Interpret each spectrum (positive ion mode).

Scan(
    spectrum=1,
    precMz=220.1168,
    ions=[(84.081, 2, "C5H10N+ (loss of C4H8O5)"), (86.096, 3, "C5H12N+ (loss of C4H6O5)"), (90.055, 16, "C3H8NO2+ (loss of C6H10O3)"), (98.023, 3, "C4H4NO2+ (loss of C5H14O3)"), (116.034, 3, "C4H6NO3+ from *C(=O)NCCC(=O)O"), (120.079, 5, "C8H10N+ (loss of CH8O5)"), (129.103, 2), (142.088, 1), (147.112, 1), (173.127, 1), (175.119, 2), (177.101, 2), (184.096, 6, "C9H14NO3+ (loss of 2 H2O)"), (190.106, 1, "C8H16NO4+ (loss of CH2O)"), (202.106, 15, "C9H16NO4+ (loss of H2O)"), (203.108, 1), (215.136, 2), (220.116, 100, "C9H18NO5+ (precursor)")]
)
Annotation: Likely pantothenic acid, CC(C)(CO)C(O)C(=O)NCCC(=O)O (C9H17NO5, [M+H]+). Class: Organooxygen compounds. It comes off at 1.7 min.
Structure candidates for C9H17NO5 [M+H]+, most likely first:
- pantothenic acid, CC(C)(CO)C(O)C(=O)NCCC(=O)O 89%
- not listed 11%

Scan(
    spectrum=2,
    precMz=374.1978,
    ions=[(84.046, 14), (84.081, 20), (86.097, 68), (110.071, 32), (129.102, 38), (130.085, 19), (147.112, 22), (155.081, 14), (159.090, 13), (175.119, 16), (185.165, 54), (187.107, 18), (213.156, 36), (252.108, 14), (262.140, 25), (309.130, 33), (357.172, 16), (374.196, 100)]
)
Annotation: Mass differences fit NH3 to 357.172. Small ions: 86.097 C5H12N+, 84.081 C5H10N+. It comes off at 1.7 min.

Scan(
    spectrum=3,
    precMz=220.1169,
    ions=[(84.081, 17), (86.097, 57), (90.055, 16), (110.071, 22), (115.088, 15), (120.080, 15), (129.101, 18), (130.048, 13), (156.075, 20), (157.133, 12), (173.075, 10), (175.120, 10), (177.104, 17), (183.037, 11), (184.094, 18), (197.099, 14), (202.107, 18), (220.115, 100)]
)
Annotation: Best ion formula, uncertain: C9H18NO5+. It comes off at 1.7 min.

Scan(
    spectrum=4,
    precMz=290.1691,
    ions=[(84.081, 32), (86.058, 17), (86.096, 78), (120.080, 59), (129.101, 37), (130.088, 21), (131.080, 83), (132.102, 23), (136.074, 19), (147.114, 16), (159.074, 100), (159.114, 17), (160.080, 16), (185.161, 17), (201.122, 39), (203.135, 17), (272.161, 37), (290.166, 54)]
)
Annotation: Formula candidates: C12H24N3O5+, score 0.55. The first would be C12H23N3O5 as [M+H]+. Assuming C12H24N3O5+: fragment formulas: 272.161 C12H22N3O4+, 201.122 C9H17N2O3+, 159.074 C6H11N2O3+, 136.074 C8H10NO+, 132.102 C6H14NO2+, 131.080 C5H11N2O2+, 129.101 C6H13N2O+, 120.080 C8H10N+, 86.096 C5H12N+, 84.081 C5H10N+. It comes off at 1.8 min.

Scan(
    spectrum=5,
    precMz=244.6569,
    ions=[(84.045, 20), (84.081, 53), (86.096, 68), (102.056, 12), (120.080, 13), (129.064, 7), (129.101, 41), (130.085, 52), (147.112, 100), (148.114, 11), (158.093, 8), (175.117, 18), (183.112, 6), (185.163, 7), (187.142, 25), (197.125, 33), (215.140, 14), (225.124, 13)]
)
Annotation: Unassigned. It comes off at 1.8 min.

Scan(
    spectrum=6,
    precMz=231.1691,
    ions=[(86.097, 100, "C5H12N+ (loss of C6H11NO3)"), (87.101, 6), (118.085, 4, "C5H12NO2+ (loss of C6H11NO)"), (231.169, 100, "C11H23N2O3+ (precursor)")]
)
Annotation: Tentatively H-Ile-Val-OH, CCC(C)C(N)C(=O)NC(C(=O)O)C(C)C or a related isomer (C11H22N2O3, [M+H]+). Class: Carboxylic acids and derivatives. It comes off at 1.8 min.
Structure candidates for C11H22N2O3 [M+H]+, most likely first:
- H-Ile-Val-OH, CCC(C)C(N)C(=O)NC(C(=O)O)C(C)C 51%
- Leucylvaline, CC(C)CC(N)C(=O)NC(C(=O)O)C(C)C 6%
- not listed 43%

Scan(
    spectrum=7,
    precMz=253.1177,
    ions=[(84.081, 30, "C5H10N+ (loss of C7H7NO4)"), (86.096, 47, "C5H12N+ (loss of C7H5NO4)"), (102.054, 11, "C4H8NO2+ (loss of C8H9NO2)"), (110.070, 11), (120.080, 80, "C8H10N+ (loss of C4H7NO4)"), (121.084, 9), (129.102, 19, "C6H13N2O+ (loss of C6H4O3)"), (130.086, 22, "C6H12NO2+ (loss of C6H5NO2)"), (136.074, 13, "C8H10NO+ (loss of C4H7NO3)"), (147.111, 14), (166.085, 66, "C9H12NO2+ (loss of C3H5NO2)"), (171.113, 8, "C8H15N2O2+ (loss of C4H2O2)"), (175.124, 9, "C11H15N2+ (loss of CH2O4)"), (199.178, 13), (207.109, 19), (235.117, 18), (243.118, 10), (253.116, 100, "C12H17N2O4+ (precursor)")]
)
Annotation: [M+H]+ of C12H16N2O4; probably Ser-phe, NC(CO)C(=O)NC(Cc1ccccc1)C(=O)O or a near isomer. Class: Carboxylic acids and derivatives. It comes off at 1.8 min.
Structure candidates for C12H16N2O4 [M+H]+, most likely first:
- Ser-phe, NC(CO)C(=O)NC(Cc1ccccc1)C(=O)O 70%
- not listed 30%

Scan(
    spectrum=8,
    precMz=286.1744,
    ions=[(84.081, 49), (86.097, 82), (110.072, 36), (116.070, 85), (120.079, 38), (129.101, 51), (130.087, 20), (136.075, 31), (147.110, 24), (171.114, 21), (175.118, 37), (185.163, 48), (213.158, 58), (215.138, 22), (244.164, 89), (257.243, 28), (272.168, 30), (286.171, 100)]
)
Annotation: Mass differences fit C2H2O to 244.164. Small ions: 116.070 C5H10NO2+, 86.097 C5H12N+, 84.081 C5H10N+. Formula candidates: C13H24N3O4+, score 0.23. It comes off at 1.8 min.

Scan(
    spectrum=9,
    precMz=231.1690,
    ions=[(86.096, 77, "C5H12N+ (loss of C6H11NO3)"), (87.100, 5), (114.091, 4, "C6H12NO+ (loss of C5H11NO2)"), (129.102, 5, "C6H13N2O+ (loss of C5H10O2)"), (147.111, 7, "C6H15N2O2+ (loss of C5H8O)"), (159.088, 3), (185.163, 4, "C10H21N2O+ (loss of CH2O2)"), (231.169, 100, "C11H23N2O3+ (precursor)")]
)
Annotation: Likely formula C11H22N2O3 ([M+H]+, ion C11H23N2O3+). It comes off at 1.8 min.
Structure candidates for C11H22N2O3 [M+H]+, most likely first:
- CCCCNCC(=O)NC(C(=O)O)C(C)C 6%
- Leucylvaline, CC(C)CC(N)C(=O)NC(C(=O)O)C(C)C 4%
- not listed 90%

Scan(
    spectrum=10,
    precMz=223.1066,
    ions=[(84.081, 12, "C5H10N+ (loss of C6H5NO3)"), (86.096, 57, "C5H12N+ (loss of C6H3NO3)"), (87.099, 8), (110.071, 6), (116.069, 11, "C5H10NO2+ (loss of C6H5NO)"), (120.079, 67, "C8H10N+ (loss of C3H5NO3)"), (129.100, 29), (143.117, 100), (144.119, 7), (147.113, 7), (157.107, 6), (166.086, 64, "C9H12NO2+ (loss of C2H3NO)"), (171.109, 33), (175.116, 36), (177.101, 25, "C10H13N2O+ (loss of CH2O2)"), (178.104, 7), (218.152, 7), (223.106, 56, "C11H15N2O3+ (precursor)")]
)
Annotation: [M+H]+ of C11H14N2O3: Glycyl-phenylalanine, NCC(=O)NC(Cc1ccccc1)C(=O)O, or an isomer much like it. It comes off at 1.8 min.
Structure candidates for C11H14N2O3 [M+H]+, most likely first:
- Glycyl-phenylalanine, NCC(=O)NC(Cc1ccccc1)C(=O)O 92%
- not listed 8%

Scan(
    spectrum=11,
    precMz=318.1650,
    ions=[(86.096, 66, "C5H12N+"), (110.071, 15, "C5H8N3+"), (116.071, 13, "C5H10NO2+"), (120.081, 21, "C8H10N+ (loss of C5H14N2O6)"), (129.101, 29, "C6H13N2O+ (loss of C7H11NO5)"), (132.101, 70, "C6H14NO2+ (loss of C7H10N2O4)"), (141.063, 22), (143.118, 13, "C7H15N2O+ (loss of C6H9NO5)"), (156.077, 20), (159.076, 75, "C6H11N2O3+ (loss of C7H13NO3)"), (171.114, 16), (187.070, 100, "C7H11N2O4+ (loss of C6H13NO2)"), (188.073, 13), (189.126, 30), (201.125, 14), (244.162, 17), (316.184, 20), (318.164, 38, "C13H24N3O6+ (precursor)")]
)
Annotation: Best ion formula, uncertain: C13H24N3O6+. It comes off at 1.8 min.
Structure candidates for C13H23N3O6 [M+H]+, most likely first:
- Asp-Ala-Leu, CC(C)CC(NC(=O)C(C)NC(=O)C(N)CC(=O)O)C(=O)O 20%
- Ala-Asp-Leu, CC(C)CC(NC(=O)C(CC(=O)O)NC(=O)C(C)N)C(=O)O 6%
- Asp-Ala-Ile, CCC(C)C(NC(=O)C(C)NC(=O)C(N)CC(=O)O)C(=O)O 5%
- Ala-Asp-Ile, CCC(C)C(NC(=O)C(CC(=O)O)NC(=O)C(C)N)C(=O)O 5%
- Gly-Glu-Ile, CCC(C)C(NC(=O)C(CCC(=O)O)NC(=O)CN)C(=O)O 3%
- not listed 61%

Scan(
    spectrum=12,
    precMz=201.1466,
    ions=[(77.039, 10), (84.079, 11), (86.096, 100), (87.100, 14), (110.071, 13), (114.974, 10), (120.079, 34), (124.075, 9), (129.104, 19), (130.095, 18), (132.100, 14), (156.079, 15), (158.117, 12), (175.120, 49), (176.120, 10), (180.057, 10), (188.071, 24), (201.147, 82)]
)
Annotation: Unknown. It comes off at 1.8 min.

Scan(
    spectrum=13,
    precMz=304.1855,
    ions=[(84.081, 32, "C5H10N+"), (86.096, 100, "C5H12N+"), (116.071, 19, "C5H10NO2+ (loss of C8H16N2O3)"), (120.080, 22, "C8H10N+ (loss of C5H16N2O5)"), (129.102, 40, "C6H13N2O+ (loss of C7H13NO4)"), (145.095, 38, "C6H13N2O2+ (loss of C7H13NO3)"), (147.111, 20, "C6H15N2O2+ (loss of C7H11NO3)"), (159.111, 97, "C7H15N2O2+ (loss of C6H11NO3)"), (160.117, 20), (173.090, 57, "C7H13N2O3+ (loss of C6H13NO2)"), (185.163, 59, "C10H21N2O+ (loss of C3H5NO4)"), (186.169, 18), (187.107, 80, "C8H15N2O3+ (loss of C5H11NO2)"), (189.118, 16), (213.158, 83, "C11H21N2O2+ (loss of C2H5NO3)"), (244.165, 28, "C11H22N3O3+ (loss of C2H4O2)"), (302.158, 19), (304.184, 52, "C13H26N3O5+ (precursor)")]
)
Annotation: Likely formula C13H25N3O5 ([M+H]+, ion C13H26N3O5+). It comes off at 1.9 min.

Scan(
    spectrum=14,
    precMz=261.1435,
    ions=[(84.045, 16, "C4H6NO+ (loss of C7H15NO4)"), (84.080, 10, "C5H10N+ (loss of C6H11NO5)"), (86.096, 49, "C5H12N+ (loss of C6H9NO5)"), (120.080, 25, "C8H10N+ (loss of C3H11NO5)"), (129.100, 5), (130.047, 10), (132.101, 72, "C6H14NO2+ (loss of C5H7NO3)"), (133.103, 5), (136.075, 7, "C8H10NO+ (loss of C3H11NO4)"), (147.111, 8, "C6H15N2O2+ (loss of C5H6O3)"), (170.117, 5, "C9H16NO2+ (loss of C2H5NO3)"), (189.122, 10, "C8H17N2O3+ (loss of C3H4O2)"), (198.111, 16, "C10H16NO3+ (loss of CH5NO2)"), (199.115, 5), (219.147, 6), (244.117, 14, "C11H18NO5+ (loss of NH3)"), (244.166, 5), (261.144, 100, "C11H21N2O5+ (precursor)")]
)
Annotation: Tentatively gamma-Glutamylleucine, CC(C)CC(NC(=O)CCC(N)C(=O)O)C(=O)O or a related isomer (C11H20N2O5, [M+H]+). Class: Carboxylic acids and derivatives. It comes off at 1.9 min.
Structure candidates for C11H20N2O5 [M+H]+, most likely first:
- gamma-Glutamylleucine, CC(C)CC(NC(=O)CCC(N)C(=O)O)C(=O)O 53%
- gamma-Glu-Ile, CCC(C)C(NC(=O)CCC(N)C(=O)O)C(=O)O 14%
- not listed 33%

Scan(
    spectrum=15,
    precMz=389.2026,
    ions=[(84.046, 16), (84.081, 27, "C5H10N+"), (86.096, 32, "C5H12N+"), (110.071, 26, "C5H8N3+"), (129.066, 19, "C5H9N2O2+"), (132.100, 18, "C6H14NO2+"), (147.078, 19), (201.122, 17, "C9H17N2O3+ (loss of C7H12N2O4)"), (212.102, 20, "C9H14N3O3+ (loss of C7H15NO4)"), (215.138, 15, "C10H19N2O3+ (loss of C6H10N2O4)"), (243.132, 16, "C11H19N2O4+ (loss of C5H10N2O3)"), (244.167, 28), (258.108, 19, "C10H16N3O5+ (loss of C6H13NO2)"), (371.194, 34), (386.707, 18), (387.212, 17), (387.296, 100), (389.201, 62, "C16H29N4O7+ (precursor)")]
)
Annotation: Likely formula C16H28N4O7 ([M+H]+, ion C16H29N4O7+). It comes off at 1.9 min.

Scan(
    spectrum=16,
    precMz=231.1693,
    ions=[(86.096, 86, "C5H12N+ (loss of C6H11NO3)"), (116.070, 9, "C5H10NO2+ (loss of C6H13NO)"), (120.081, 5, "C8H10N+ (loss of C3H13NO3)"), (129.100, 4), (147.112, 4, "C6H15N2O2+ (loss of C5H8O)"), (185.164, 8, "C10H21N2O+ (loss of CH2O2)"), (231.169, 100, "C11H23N2O3+ (precursor)")]
)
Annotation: Likely formula C11H22N2O3 ([M+H]+, ion C11H23N2O3+). Class: Carboxylic acids and derivatives. It comes off at 1.9 min.
Structure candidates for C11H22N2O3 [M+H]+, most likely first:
- CCCCNCC(=O)NC(C(=O)O)C(C)C 30%
- Leucylvaline, CC(C)CC(N)C(=O)NC(C(=O)O)C(C)C 12%
- H-Ile-Val-OH, CCC(C)C(N)C(=O)NC(C(=O)O)C(C)C 7%
- Valylleucine, CC(C)CC(NC(=O)C(N)C(C)C)C(=O)O 4%
- not listed 47%

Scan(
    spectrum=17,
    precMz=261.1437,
    ions=[(84.044, 17, "C4H6NO+ (loss of C7H15NO4)"), (84.082, 11), (86.096, 40, "C5H12N+ (loss of C6H9NO5)"), (116.069, 10, "C5H10NO2+ (loss of C6H11NO3)"), (120.080, 100, "C8H10N+ (loss of C3H11NO5)"), (121.085, 13), (129.102, 18, "C6H13N2O+ (loss of C5H8O4)"), (130.049, 13, "C5H8NO3+ (loss of C6H13NO2)"), (130.095, 8), (132.102, 34, "C6H14NO2+ (loss of C5H7NO3)"), (136.074, 13, "C8H10NO+ (loss of C3H11NO4)"), (147.114, 19), (175.118, 33), (219.147, 44), (244.123, 9), (247.143, 14), (255.145, 9), (261.143, 72, "C11H21N2O5+ (precursor)")]
)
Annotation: Tentatively gamma-Glutamylleucine, CC(C)CC(NC(=O)CCC(N)C(=O)O)C(=O)O or a related isomer (C11H20N2O5, [M+H]+). Class: Carboxylic acids and derivatives. A better scan would help confirm this. It comes off at 1.9 min.
Structure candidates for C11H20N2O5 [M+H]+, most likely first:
- gamma-Glutamylleucine, CC(C)CC(NC(=O)CCC(N)C(=O)O)C(=O)O 34%
- gamma-Glu-Ile, CCC(C)C(NC(=O)CCC(N)C(=O)O)C(=O)O 18%
- 2-[[(4S)-4-amino-4-carboxybutanoyl]amino]hexanoic acid, CCCCC(NC(=O)CCC(N)C(=O)O)C(=O)O 4%
- Glu-Leu, CC(C)CC(NC(=O)C(N)CCC(=O)O)C(=O)O 4%
- not listed 40%

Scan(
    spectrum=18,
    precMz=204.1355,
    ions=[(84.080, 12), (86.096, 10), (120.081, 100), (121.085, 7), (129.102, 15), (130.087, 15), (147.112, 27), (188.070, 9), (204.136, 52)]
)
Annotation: Small ions: 130.087 C6H12NO2+, 86.096 C5H12N+, 84.080 C5H10N+. It comes off at 1.9 min.

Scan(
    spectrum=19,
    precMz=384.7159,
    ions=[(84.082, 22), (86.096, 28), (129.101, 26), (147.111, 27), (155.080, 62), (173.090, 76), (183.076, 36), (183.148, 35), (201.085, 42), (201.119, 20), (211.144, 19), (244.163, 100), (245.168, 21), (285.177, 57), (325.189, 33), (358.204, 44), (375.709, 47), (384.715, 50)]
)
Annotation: Small ions: 147.111 C6H15N2O2+, 86.096 C5H12N+, 84.082 C5H10N+. It comes off at 2.0 min.

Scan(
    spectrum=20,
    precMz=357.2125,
    ions=[(84.080, 21, "C5H10N+"), (86.096, 81, "C5H12N+"), (110.070, 28, "C5H8N3+"), (116.071, 38, "C5H10NO2+"), (129.102, 47, "C6H13N2O+"), (130.049, 21, "C5H8NO3+"), (133.059, 34), (147.076, 35, "C5H11N2O3+"), (209.090, 22, "C10H13N2O3+ (loss of C6H16N2O2)"), (211.141, 28, "C11H19N2O2+ (loss of C5H10N2O3)"), (227.102, 26, "C10H15N2O4+ (loss of C6H14N2O)"), (227.175, 35, "C12H23N2O2+ (loss of C4H6N2O3)"), (229.151, 24, "C11H21N2O3+ (loss of C5H8N2O2)"), (243.132, 25, "C11H19N2O4+ (loss of C5H10N2O)"), (244.128, 87, "C10H18N3O4+ (loss of C6H11NO)"), (339.209, 22), (340.184, 25, "C16H26N3O5+ (loss of NH3)"), (357.212, 100, "C16H29N4O5+ (precursor)")]
)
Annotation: Best ion formula, uncertain: C16H29N4O5+. It comes off at 2.0 min.

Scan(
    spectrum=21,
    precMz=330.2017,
    ions=[(84.082, 25), (86.097, 89, "C5H12N+"), (110.069, 24), (116.071, 53, "C5H10NO2+"), (129.100, 40, "C6H13N2O+"), (136.076, 33, "C8H10NO+ (loss of C7H18N2O4)"), (147.106, 24), (155.079, 26, "C7H11N2O2+ (loss of C8H17NO3)"), (173.089, 37), (187.108, 26, "C8H15N2O3+ (loss of C7H13NO2)"), (197.129, 32, "C10H17N2O2+ (loss of C5H11NO3)"), (201.085, 65, "C8H13N2O4+ (loss of C7H15NO)"), (215.100, 62, "C9H15N2O4+ (loss of C6H13NO)"), (215.137, 32, "C10H19N2O3+ (loss of C5H9NO2)"), (217.116, 60, "C9H17N2O4+ (loss of C6H11NO)"), (233.109, 29), (272.168, 29), (330.199, 100, "C15H28N3O5+ (precursor)")]
)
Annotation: Likely formula C15H27N3O5 ([M+H]+, ion C15H28N3O5+). A better scan would help confirm this. It comes off at 2.0 min.
Structure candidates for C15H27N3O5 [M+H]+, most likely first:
- Thr-Ile-Pro, CCC(C)C(NC(=O)C(N)C(C)O)C(=O)N1CCCC1C(=O)O 6%
- Thr-Leu-Pro, CC(C)CC(NC(=O)C(N)C(C)O)C(=O)N1CCCC1C(=O)O 4%
- Ile-Thr-Pro, CCC(C)C(N)C(=O)NC(C(=O)N1CCCC1C(=O)O)C(C)O 4%
- Leu-Thr-Pro, CC(C)CC(N)C(=O)NC(C(=O)N1CCCC1C(=O)O)C(C)O 3%
- not listed 83%

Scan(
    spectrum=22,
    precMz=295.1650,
    ions=[(84.043, 6, "C4H6NO+"), (84.081, 14, "C5H10N+"), (86.096, 100, "C5H12N+"), (87.055, 7, "C3H7N2O+"), (87.100, 11), (120.082, 21, "C8H10N+ (loss of C7H13NO4)"), (129.101, 16, "C6H13N2O+ (loss of C9H10O3)"), (136.075, 20, "C8H10NO+ (loss of C7H13NO3)"), (147.113, 7, "C6H15N2O2+ (loss of C9H8O2)"), (165.054, 13, "C9H9O3+ (loss of C6H14N2O)"), (166.085, 10, "C9H12NO2+ (loss of C6H11NO2)"), (173.128, 7, "C8H17N2O2+ (loss of C7H6O2)"), (175.118, 10), (177.100, 9, "C10H13N2O+ (loss of C5H10O3)"), (182.081, 33, "C9H12NO3+ (loss of C6H11NO)"), (244.162, 7), (272.168, 10), (295.163, 75, "C15H23N2O4+ (precursor)")]
)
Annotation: Tentatively H-Leu-Tyr-OH, CC(C)CC(N)C(=O)NC(Cc1ccc(O)cc1)C(=O)O or a related isomer (C15H22N2O4, [M+H]+). Class: Carboxylic acids and derivatives. It comes off at 2.0 min.
Structure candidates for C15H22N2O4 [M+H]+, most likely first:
- H-Leu-Tyr-OH, CC(C)CC(N)C(=O)NC(Cc1ccc(O)cc1)C(=O)O 64%
- Ile-Tyr, CCC(C)C(N)C(=O)NC(Cc1ccc(O)cc1)C(=O)O 12%
- not listed 24%

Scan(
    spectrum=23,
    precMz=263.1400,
    ions=[(86.096, 100, "C5H12N+ (loss of C6H11NO3S)"), (87.101, 5), (104.053, 5, "C4H10NS+ (loss of C7H13NO3)"), (120.013, 4), (120.080, 24, "C8H10N+ (loss of C3H13NO3S)"), (129.102, 14, "C6H13N2O+ (loss of C5H10O2S)"), (130.085, 5, "C6H12NO2+ (loss of C5H11NOS)"), (147.111, 10), (150.058, 34, "C5H12NO2S+ (loss of C6H11NO)"), (155.079, 5), (169.131, 6), (175.120, 7), (197.130, 5), (199.179, 6, "C11H23N2O+ (loss of O2S)"), (201.124, 4, "C9H17N2O3+ (loss of C2H6S)"), (227.173, 5), (254.124, 4), (263.141, 82, "C11H23N2O3S+ (precursor)")]
)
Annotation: Best ion formula, uncertain: C11H23N2O3S+. It comes off at 2.0 min.
Structure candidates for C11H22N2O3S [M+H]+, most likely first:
- Leu-met, CSCCC(NC(=O)C(N)CC(C)C)C(=O)O 9%
- H-Ile-Met-OH, CCC(C)C(N)C(=O)NC(CCSC)C(=O)O 3%
- not listed 88%

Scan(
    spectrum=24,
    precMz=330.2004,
    ions=[(84.044, 23, "C4H6NO+"), (84.081, 21, "C5H10N+"), (86.097, 62, "C5H12N+"), (116.070, 19, "C5H10NO2+"), (120.080, 18, "C8H10N+"), (129.101, 40, "C6H13N2O+"), (130.083, 15), (147.113, 17, "C6H15N2O2+ (loss of C9H13NO3)"), (156.075, 19, "C6H10N3O2+ (loss of C9H18O3)"), (183.148, 21, "C10H19N2O+ (loss of C5H9NO4)"), (201.120, 19), (203.101, 39, "C8H15N2O4+ (loss of C7H13NO)"), (217.117, 81, "C9H17N2O4+ (loss of C6H11NO)"), (223.158, 18), (229.152, 54, "C11H21N2O3+ (loss of C4H7NO2)"), (244.162, 24), (328.181, 20), (330.202, 100, "C15H28N3O5+ (precursor)")]
)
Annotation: Best ion formula, uncertain: C15H28N3O5+. It comes off at 2.0 min.

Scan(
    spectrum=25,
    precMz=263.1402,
    ions=[(84.081, 7, "C5H10N+ (loss of C6H13NO3S)"), (86.097, 100, "C5H12N+ (loss of C6H11NO3S)"), (120.081, 18, "C8H10N+ (loss of C3H13NO3S)"), (121.085, 5), (127.087, 6, "C6H11N2O+ (loss of C5H12O2S)"), (129.102, 13, "C6H13N2O+ (loss of C5H10O2S)"), (143.121, 5), (147.113, 15, "C6H15N2O2+ (loss of C5H8OS)"), (150.058, 24, "C5H12NO2S+ (loss of C6H11NO)"), (183.113, 6, "C9H15N2O2+ (loss of C2H8OS)"), (198.135, 6), (199.181, 6, "C11H23N2O+ (loss of O2S)"), (217.137, 7, "C10H21N2OS+ (loss of CH2O2)"), (229.156, 7), (243.149, 5), (244.134, 5), (244.169, 7), (263.140, 55, "C11H23N2O3S+ (precursor)")]
)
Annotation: Tentatively Leu-met, CSCCC(NC(=O)C(N)CC(C)C)C(=O)O or a related isomer (C11H22N2O3S, [M+H]+). Class: Carboxylic acids and derivatives. A better scan would help confirm this. It comes off at 2.0 min.
Structure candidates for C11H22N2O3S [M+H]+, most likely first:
- H-Ile-Met-OH, CCC(C)C(N)C(=O)NC(CCSC)C(=O)O 7%
- Leu-met, CSCCC(NC(=O)C(N)CC(C)C)C(=O)O 3%
- not listed 90%

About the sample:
Species: Mus musculus
Acquired on: maXis
Preparation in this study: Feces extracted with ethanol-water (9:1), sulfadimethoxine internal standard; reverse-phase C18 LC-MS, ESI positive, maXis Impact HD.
Health: NASH, obesity, HCC
Genotype: wild type
Material: feces
Extract: ethanol-water (9:1)
Antibiotics: none
Strain: C57Bl/6
Method: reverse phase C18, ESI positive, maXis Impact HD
Time: 11 months
Treatment: high-fat diet
Title: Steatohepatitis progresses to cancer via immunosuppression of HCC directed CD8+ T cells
